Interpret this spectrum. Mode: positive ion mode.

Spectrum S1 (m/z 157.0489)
65.0411;13
69.0352;10
82.9444;8
96.9215;28
97.0289;100 C5H5O2+
98.9198;19
111.0790;14
121.0275;29 C7H5O2+
139.0394;43 C7H7O3+
157.0482;71 precursor
Which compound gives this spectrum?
Likely formula C7H8O4 ([M+H]+, ion C7H9O4+). This scan alone may not settle the call. (p = 0.86). tR 0.4 min.

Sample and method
Run type: pooled QC
Method: QTOF positive mode
Project: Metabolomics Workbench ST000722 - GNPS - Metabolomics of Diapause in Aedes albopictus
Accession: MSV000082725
